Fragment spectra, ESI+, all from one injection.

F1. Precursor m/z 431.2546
(70.0498,9)
(146.0544,9)
(155.0734,9)
(188.0650,64)
(199.1035,25)
(205.0956,8) C11H13N2O2+
(209.0970,7) C15H13O+
(217.1175,100) C9H17N2O4+
(218.1241,10)
(256.1766,9)
Which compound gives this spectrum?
Tentative composition C24H35N2O5+. A better scan would help confirm this. (p = 0.72). Retention 1.7 min.

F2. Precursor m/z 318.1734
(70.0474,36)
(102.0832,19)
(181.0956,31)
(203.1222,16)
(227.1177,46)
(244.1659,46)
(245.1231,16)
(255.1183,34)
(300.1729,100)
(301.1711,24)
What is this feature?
Tentative composition C18H24NO4+. A better scan would help confirm this. Some main peaks are unassigned, so the spectrum may be mixed. Retention 2.1 min.

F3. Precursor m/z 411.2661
(70.0491,17)
(72.0680,10)
(136.0715,15) C3H10N3O3+
(143.1102,15)
(147.0731,23)
(203.1014,12) C8H15N2O4+
(213.1202,100) C5H17N4O5+
(214.1232,29)
(227.1018,17) C10H15N2O4+
(244.1292,71) C10H18N3O4+
Identity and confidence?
[M+H]+ of C20H34N4O5; a weak lead is CC(C)C(N)C(=O)NC(C(=O)N1CCCC1C(=O)N1CCCC1C(=O)O)C(C)C or something close to it. A better scan would help confirm this. (p = 0.59). Retention 1.9 min.
Ranked candidates for C20H34N4O5 [M+H]+: CC(C)C(N)C(=O)NC(C(=O)N1CCCC1C(=O)N1CCCC1C(=O)O)C(C)C: 59%; not listed: 41%

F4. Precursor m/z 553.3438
(147.0719,10)
(169.1286,3)
(183.1461,9)
(211.1432,17) C11H19N2O2+
(227.1026,6)
(244.1304,100)
(245.1323,7)
(310.2136,3)
(343.1963,2)
(553.3361,3) precursor
Which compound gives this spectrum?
[M+H]+ of C26H44N6O7; a weak lead is CC(C)CC(N)C(=O)N1CCCC1C(=O)NC(C(=O)N1CCCC1C(=O)NC(CCC(N)=O)C(=O)O)C(C)C or something close to it. (p = 0.54). Retention 2.2 min.
Ranked candidates for C26H44N6O7 [M+H]+: CC(C)CC(N)C(=O)N1CCCC1C(=O)NC(C(=O)N1CCCC1C(=O)NC(CCC(N)=O)C(=O)O)C(C)C: 54%; CCC(C)C(N)C(=O)N1CCCC1C(=O)NC(C(=O)N1CCCC1C(=O)NC(CCC(N)=O)C(=O)O)C(C)C (in silico): 7%; not listed: 39%

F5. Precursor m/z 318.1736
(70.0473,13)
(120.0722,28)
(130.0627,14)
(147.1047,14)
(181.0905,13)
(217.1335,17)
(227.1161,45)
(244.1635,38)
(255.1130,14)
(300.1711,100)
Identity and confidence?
Tentative composition C18H24NO4+. A better scan would help confirm this. Some main peaks are unassigned, so the spectrum may be mixed. Retention 2.1 min.

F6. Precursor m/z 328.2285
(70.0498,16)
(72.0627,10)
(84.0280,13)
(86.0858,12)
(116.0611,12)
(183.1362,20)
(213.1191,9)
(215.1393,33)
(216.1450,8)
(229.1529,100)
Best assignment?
Tentative composition C21H30NO2+. The call may need more than this one scan. Some main peaks are unassigned, so the spectrum may be mixed. Retention 2.2 min.

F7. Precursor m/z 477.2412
(150.0488,23)
(151.0564,33) C9H11S+
(157.0892,18)
(168.0633,19)
(214.0531,40) C9H12NO3S+
(229.1562,100)
(237.1171,22)
(249.0976,21)
(263.0713,23) C9H15N2O5S+
(378.1304,28) C14H24N3O7S+ loss of C6H13N
Best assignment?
C20H37N4O7S+; most likely C20H36N4O7S as [M+H]+. No structure assigned. A better scan would help confirm this. (p = 0.79). Retention 2.1 min.
Ranked candidates for C20H36N4O7S [M+H]+: CCC(C)C(NC(=O)C1CCCN1C(=O)C(CCS(C)=O)NC(=O)C(N)C(C)O)C(=O)O (in silico): 7%; CC(C)CC(NC(=O)C1CCCN1C(=O)C(CCS(C)=O)NC(=O)C(N)C(C)O)C(=O)O (in silico): 3%; not listed: 90%

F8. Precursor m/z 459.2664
(70.0492,7)
(98.0494,13)
(169.1298,25)
(195.1102,7)
(197.1255,28) C5H17N4O4+
(263.1402,100)
(264.1418,16)
(360.1932,86) C19H26N3O4+ loss of C5H9NO
(361.2050,8)
(364.2249,15) C19H30N3O4+ loss of C5H5NO
What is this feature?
Tentative composition C24H35N4O5+. A better scan would help confirm this. (p = 0.76). Retention 2.7 min.

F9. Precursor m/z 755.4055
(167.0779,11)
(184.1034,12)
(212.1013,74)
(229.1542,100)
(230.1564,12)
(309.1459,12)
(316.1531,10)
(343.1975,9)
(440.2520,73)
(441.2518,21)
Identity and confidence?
C33H55N8O12+; most likely C33H54N8O12 as [M+H]+. No structure assigned. (p = 0.90). Retention 2.6 min.

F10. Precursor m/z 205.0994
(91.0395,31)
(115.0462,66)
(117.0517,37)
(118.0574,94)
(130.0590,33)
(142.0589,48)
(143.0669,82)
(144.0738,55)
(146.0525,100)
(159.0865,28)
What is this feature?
Tentative composition C11H13N2O2+. A better scan would help confirm this. Some main peaks are unassigned, so the spectrum may be mixed. Retention 1.8 min.

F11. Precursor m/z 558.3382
(70.0491,2)
(98.0460,2)
(171.1453,8)
(195.1121,5) C10H15N2O2+
(199.1429,8) C10H19N2O2+
(217.1327,3)
(263.1402,98)
(264.1408,13)
(360.1947,100)
(361.1950,17) C17H25N6O3+
Identity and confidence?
Tentative composition C28H44N7O5+. This ion alone may not settle the call. (p = 0.70). Retention 2.7 min.

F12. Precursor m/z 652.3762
(208.1060,14)
(211.1412,9) C6H19N4O4+
(217.1171,33)
(276.1696,6)
(314.1724,100)
(315.1743,16)
(321.1927,9)
(322.1744,13)
(339.2038,26)
(634.3603,15) C30H48N7O8+ loss of H2O
What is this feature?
C30H50N7O9+; most likely C30H49N7O9 as [M+H]+. No structure assigned. Class: Polypeptides. (p = 0.89). Retention 2.2 min.
Ranked candidates for C30H49N7O9 [M+H]+: CC(C)CC(NC(=O)C1CCCN1C(=O)C(N)CCC(N)=O)C(=O)N1CCCC1C(=O)N1CCCC1C(=O)NC(C(=O)O)C(C)O (in silico): 13%; not listed: 87%

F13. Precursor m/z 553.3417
(86.0858,4)
(147.0695,7)
(183.1473,13)
(201.1233,5) C9H17N2O3+
(211.1427,22) C11H19N2O2+
(212.1069,7) C14H14NO+
(227.1009,8)
(229.1491,11)
(244.1311,100)
(245.1299,8)
Annotation?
C26H45N6O7+; most likely C26H44N6O7 as [M+H]+. No structure assigned. (p = 0.89). Retention 2.2 min.
Ranked candidates for C26H44N6O7 [M+H]+: CC(C)CC(N)C(=O)N1CCCC1C(=O)NC(C(=O)N1CCCC1C(=O)NC(CCC(N)=O)C(=O)O)C(C)C: 51%; CCC(C)C(N)C(=O)N1CCCC1C(=O)NC(C(=O)N1CCCC1C(=O)NC(CCC(N)=O)C(=O)O)C(C)C (in silico): 4%; not listed: 45%

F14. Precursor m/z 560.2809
(70.0478,4)
(120.0726,11)
(141.0961,17)
(169.0931,37)
(217.1309,6)
(245.1135,100) C10H17N2O5+
(246.1151,17)
(298.1586,8)
(316.1684,11)
(392.1832,12)
Annotation?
[M+H]+ of C27H37N5O8; probably CC(N)C(=O)N1CCCC1C(=O)NC(Cc1ccccc1)C(=O)N1CCCC1C(=O)NC(CCC(=O)O)C(=O)O or a near isomer. (p = 0.74). Retention 2.4 min.
Ranked candidates for C27H37N5O8 [M+H]+: CC(N)C(=O)N1CCCC1C(=O)NC(Cc1ccccc1)C(=O)N1CCCC1C(=O)NC(CCC(=O)O)C(=O)O: 74%; not listed: 26%

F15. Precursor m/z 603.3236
(136.0702,6)
(147.0718,10)
(169.1288,12)
(197.1258,16) C5H17N4O4+
(233.1286,6) C13H17N2O2+
(244.1294,100) C10H18N3O4+
(245.1318,11)
(360.1974,6)
(407.1945,7)
(603.3167,7) precursor
What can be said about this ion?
[M+H]+ of C29H42N6O8; probably CC(C)C(N)C(=O)N1CCCC1C(=O)NC(Cc1ccc(O)cc1)C(=O)N1CCCC1C(=O)NC(CCC(N)=O)C(=O)O or a near isomer. Class: Polypeptides. (p = 0.78). Retention 2.1 min.
Ranked candidates for C29H42N6O8 [M+H]+: CC(C)C(N)C(=O)N1CCCC1C(=O)NC(Cc1ccc(O)cc1)C(=O)N1CCCC1C(=O)NC(CCC(N)=O)C(=O)O: 78%; not listed: 22%

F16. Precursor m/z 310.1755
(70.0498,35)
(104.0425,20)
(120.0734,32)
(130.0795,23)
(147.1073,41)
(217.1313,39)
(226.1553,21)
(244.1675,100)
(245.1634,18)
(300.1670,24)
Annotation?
Tentative composition C19H21FN3+. A better scan would help confirm this. Some main peaks are unassigned, so the spectrum may be mixed. Retention 2.4 min.

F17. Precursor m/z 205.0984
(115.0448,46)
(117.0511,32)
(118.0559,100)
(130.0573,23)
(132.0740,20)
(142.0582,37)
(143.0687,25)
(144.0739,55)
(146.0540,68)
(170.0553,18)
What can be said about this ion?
Tentative composition C11H13N2O2+. A better scan would help confirm this. Some main peaks are unassigned, so the spectrum may be mixed. Retention 1.7 min.

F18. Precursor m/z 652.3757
(208.1080,16) C10H14N3O2+
(211.1465,26)
(217.1137,29)
(244.1332,19)
(245.1352,11)
(276.1696,17)
(314.1741,100)
(315.1801,26)
(322.1771,13)
(339.2026,17)
Annotation?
Tentative composition C30H50N7O9+. A better scan would help confirm this. (p = 0.70). Retention 2.4 min.

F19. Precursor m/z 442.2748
(70.0494,7)
(86.0822,7)
(133.0528,4)
(185.1614,13)
(186.1638,4)
(213.0861,19) C9H13N2O4+
(230.1136,100) C9H16N3O4+
(231.1185,10)
(233.0670,4)
(244.1287,14) C10H18N3O4+
Which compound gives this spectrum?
Tentative composition C25H36N3O4+. The call may need more than this one scan. (p = 0.77). Retention 1.9 min.
Ranked candidates for C25H35N3O4 [M+H]+: O=C(CCc1ccccc1O)NCCCCNCCCNC(=O)CCc1ccccc1O (in silico): 10%; not listed: 90%

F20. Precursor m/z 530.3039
(120.0707,9)
(127.0738,10)
(155.0788,15)
(217.1297,11) C8H17N4O3+
(229.1521,100) C11H21N2O3+
(230.1581,17)
(245.1298,18)
(286.1751,20)
(383.2276,14) C18H31N4O5+
(512.2983,9)
Identity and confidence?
[M+H]+ of C27H39N5O6; a weak lead is CCC(C)C(NC(=O)C1CCCN1C(=O)CNC(=O)C1CCCN1C(=O)C(N)Cc1ccccc1)C(=O)O or something close to it. A better scan would help confirm this. (p = 0.50). Retention 2.6 min.
Ranked candidates for C27H39N5O6 [M+H]+: CCC(C)C(NC(=O)C1CCCN1C(=O)CNC(=O)C1CCCN1C(=O)C(N)Cc1ccccc1)C(=O)O: 26%; CC(C)CC(NC(=O)C1CCCN1C(=O)CNC(=O)C1CCCN1C(=O)C(N)Cc1ccccc1)C(=O)O (in silico): 6%; CCC(C)C(NC(=O)C1CCCN1C(=O)C(Cc1ccccc1)NC(=O)C1CCCN1C(=O)CN)C(=O)O: 3%; not listed: 65%

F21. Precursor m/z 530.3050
(127.0795,22)
(155.0766,37)
(183.1418,9)
(217.1329,19) C13H17N2O+
(218.1408,10)
(229.1525,100) C11H21N2O3+
(245.1253,13) C9H17N4O4+
(286.1825,13) C18H24NO2+
(302.1503,10) C16H20N3O3+
(383.2279,12) C18H31N4O5+
What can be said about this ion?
[M+H]+ of C27H39N5O6; a weak lead is CCC(C)C(NC(=O)C1CCCN1C(=O)C(Cc1ccccc1)NC(=O)C1CCCN1C(=O)CN)C(=O)O or something close to it. (p = 0.51). Retention 2.6 min.
Ranked candidates for C27H39N5O6 [M+H]+: CCC(C)C(NC(=O)C1CCCN1C(=O)C(Cc1ccccc1)NC(=O)C1CCCN1C(=O)CN)C(=O)O: 22%; CC(C)CC(NC(=O)C1CCCN1C(=O)C(Cc1ccccc1)NC(=O)C1CCCN1C(=O)CN)C(=O)O: 17%; CCC(C)C(NC(=O)C1CCCN1C(=O)C(Cc1ccccc1)NC(=O)CNC(=O)C1CCCN1)C(=O)O (in silico): 3%; not listed: 58%

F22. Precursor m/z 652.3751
(208.1085,10) C10H14N3O2+
(217.1170,31)
(276.1702,9) C15H22N3O2+
(314.1734,100)
(315.1765,15)
(321.2020,8)
(322.1797,11)
(339.2011,18)
(391.2328,6)
(634.3549,13) C30H48N7O8+ loss of H2O
Identity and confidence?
C30H50N7O9+; most likely C30H49N7O9 as [M+H]+. No structure assigned. Class: Polypeptides. (p = 0.87). Retention 2.2 min.
Ranked candidates for C30H49N7O9 [M+H]+: CC(C)CC(NC(=O)C1CCCN1C(=O)C(N)CCC(N)=O)C(=O)N1CCCC1C(=O)N1CCCC1C(=O)NC(C(=O)O)C(C)O (in silico): 13%; not listed: 87%

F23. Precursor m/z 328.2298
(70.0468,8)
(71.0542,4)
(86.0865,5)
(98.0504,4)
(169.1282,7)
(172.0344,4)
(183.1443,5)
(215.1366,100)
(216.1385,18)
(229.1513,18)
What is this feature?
Tentative composition C21H30NO2+. The call may need more than this one scan. Some main peaks are unassigned, so the spectrum may be mixed. Retention 2.2 min.

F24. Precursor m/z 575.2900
(120.0713,29)
(213.1177,23) C5H17N4O5+
(216.0950,30)
(217.1306,100) C8H17N4O3+
(218.1338,27)
(226.1164,25)
(245.1281,36) C14H17N2O2+
(331.1569,34)
(428.2132,90)
(429.2263,22)
Which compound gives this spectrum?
[M+H]+ of C27H38N6O8; a weak lead is NC(=O)CCC(NC(=O)C1CCCN1C(=O)C1CCCN1C(=O)C(N)Cc1ccccc1)C(=O)NC(CO)C(=O)O or something close to it. Class: Polypeptides. A better scan would help confirm this. (p = 0.63). Retention 2.1 min.
Ranked candidates for C27H38N6O8 [M+H]+: NC(=O)CCC(NC(=O)C1CCCN1C(=O)C1CCCN1C(=O)C(N)Cc1ccccc1)C(=O)NC(CO)C(=O)O: 63%; not listed: 37%

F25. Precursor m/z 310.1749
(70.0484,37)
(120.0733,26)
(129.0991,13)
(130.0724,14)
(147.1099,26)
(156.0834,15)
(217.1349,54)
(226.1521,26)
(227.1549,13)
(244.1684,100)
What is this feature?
Tentative composition C19H21FN3+. A better scan would help confirm this. Some main peaks are unassigned, so the spectrum may be mixed. Retention 2.4 min.

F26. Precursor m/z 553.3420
(183.1476,13)
(211.1478,13) C16H19+
(212.1012,45)
(229.1536,100) C11H21N2O3+
(230.1506,15) C10H20N3O3+
(309.1477,19) C15H21N2O5+
(325.1870,19) C15H25N4O4+
(343.1992,7)
(440.2540,14)
(553.3414,10)
What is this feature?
Tentative composition C26H45N6O7+. A better scan would help confirm this. (p = 0.59). Retention 2.5 min.
Ranked candidates for C26H44N6O7 [M+H]+: CC(C)CC(N)C(=O)N1CCCC1C(=O)NC(C(=O)N1CCCC1C(=O)NC(CCC(N)=O)C(=O)O)C(C)C: 26%; CCC(C)C(N)C(=O)N1CCCC1C(=O)NC(C(=O)N1CCCC1C(=O)NC(CCC(N)=O)C(=O)O)C(C)C (in silico): 3%; not listed: 71%

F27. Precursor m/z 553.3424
(183.1401,13)
(195.1126,13) C10H15N2O2+
(200.1417,20) C14H18N+
(211.1436,14) C11H19N2O2+
(229.1527,100) C11H21N2O3+
(230.1515,12)
(244.1206,11)
(326.2083,84)
(327.2156,17)
(344.1875,14) C20H26NO4+
Which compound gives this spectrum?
[M+H]+ of C26H44N6O7; a weak lead is CCC(C)C(NC(=O)C(N)CC(N)=O)C(=O)N1CCCC1C(=O)N1CCCC1C(=O)NC(CC(C)C)C(=O)O or something close to it. Class: Polypeptides. A better scan would help confirm this. (p = 0.52). Retention 2.6 min.
Ranked candidates for C26H44N6O7 [M+H]+: CCC(C)C(NC(=O)C(N)CC(N)=O)C(=O)N1CCCC1C(=O)N1CCCC1C(=O)NC(CC(C)C)C(=O)O: 28%; CCC(C)C(NC(=O)C1CCCN1C(=O)C1CCCN1C(=O)C(NC(=O)C(N)CC(N)=O)C(C)CC)C(=O)O (in silico): 8%; not listed: 64%

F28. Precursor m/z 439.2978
(70.0498,23)
(183.1449,100)
(195.1062,19)
(211.1409,65) C6H19N4O4+
(212.1389,10) C10H18N3O2+
(213.1216,12)
(229.1566,60)
(324.2286,9) C17H30N3O3+
(326.2067,59) C16H28N3O4+
(327.2188,11)
What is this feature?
C22H39N4O5+; most likely C22H38N4O5 as [M+H]+. No structure assigned. A better scan would help confirm this. (p = 0.72). Retention 2.4 min.
Ranked candidates for C22H38N4O5 [M+H]+: CCC(C)C(N)C(=O)N1CCCC1C(=O)NC(CC(C)C)C(=O)N1CCCC1C(=O)O (in silico): 5%; CC(C)CC(N)C(=O)N1CCCC1C(=O)NC(CC(C)C)C(=O)N1CCCC1C(=O)O (in silico): 4%; CCC(C)C(NC(=O)C1CCCN1C(=O)C(N)CC(C)C)C(=O)N1CCCC1C(=O)O (in silico): 3%; not listed: 88%

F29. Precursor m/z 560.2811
(70.0522,4)
(120.0751,7) C3H10N3O2+
(141.0955,12)
(169.0930,42)
(217.1332,9) C13H17N2O+
(245.1140,100) C10H17N2O5+
(246.1210,10)
(263.1385,4) C14H19N2O3+
(316.1680,5)
(392.1803,9)
What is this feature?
[M+H]+ of C27H37N5O8; probably CC(N)C(=O)N1CCCC1C(=O)NC(Cc1ccccc1)C(=O)N1CCCC1C(=O)NC(CCC(=O)O)C(=O)O or a near isomer. (p = 0.74). Retention 2.4 min.
Ranked candidates for C27H37N5O8 [M+H]+: CC(N)C(=O)N1CCCC1C(=O)NC(Cc1ccccc1)C(=O)N1CCCC1C(=O)NC(CCC(=O)O)C(=O)O: 74%; not listed: 26%

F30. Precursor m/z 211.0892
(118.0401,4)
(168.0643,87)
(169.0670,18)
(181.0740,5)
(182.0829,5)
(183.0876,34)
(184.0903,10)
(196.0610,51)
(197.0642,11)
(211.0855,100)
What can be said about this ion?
Tentative composition C13H11N2O+. A better scan would help confirm this. Some main peaks are unassigned, so the spectrum may be mixed. Retention 1.8 min.

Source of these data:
Organism: Pseudomonas aeruginosa
MS platform: microTOF LC
Sample: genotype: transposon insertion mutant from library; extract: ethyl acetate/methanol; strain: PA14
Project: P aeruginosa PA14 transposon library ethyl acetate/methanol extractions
Keywords: proteomics
